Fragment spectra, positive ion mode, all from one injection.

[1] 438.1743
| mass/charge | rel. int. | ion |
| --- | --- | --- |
| 384.141 | 51 |  |
| 392.169 | 118 | C18H27NNaO7+ |
| 402.151 | 42 |  |
| 420.163 | 742 | C19H27NNaO8+ |
| 438.174 | 1000 | precursor |
Call: C19H29NNaO9+; most likely C19H29NO9 as [M+Na]+. No structure assigned. Confidence 0.73. Eluted at 2.3 min.

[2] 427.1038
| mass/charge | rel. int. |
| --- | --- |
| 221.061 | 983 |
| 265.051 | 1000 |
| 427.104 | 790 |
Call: Mass differences fit C6H10O5 to 265.051. Formula candidates: C22H19O9+ (90% of fragment height). Eluted at 2.5 min.

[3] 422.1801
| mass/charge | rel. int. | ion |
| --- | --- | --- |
| 219.114 | 28 |  |
| 286.143 | 28 | C15H21NNaO3+ |
| 294.096 | 30 | C12H17NNaO6+ |
| 303.171 | 41 |  |
| 304.152 | 45 | C15H23NNaO4+ |
| 314.137 | 51 | C16H21NNaO4+ |
| 320.160 | 28 | C16H25NaO5+• |
| 332.147 | 131 | C16H23NNaO5+ |
| 376.174 | 35 | C18H27NNaO6+ |
| 388.976 | 24 |  |
| 394.185 | 55 | C18H29NNaO7+ |
| 404.169 | 127 | C19H27NNaO7+ |
| 404.215 | 31 |  |
| 422.179 | 1000 | precursor |
Call: C19H29NNaO8+; most likely C19H29NO8 as [M+Na]+. No structure assigned. Another ion of the same compound would help confirm this. Confidence 0.83. Eluted at 2.6 min.

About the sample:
Organism: Bacillus subtilis
Mass spectrometer: Q Exactive
Project: Bacillus-Fungus interaction IV
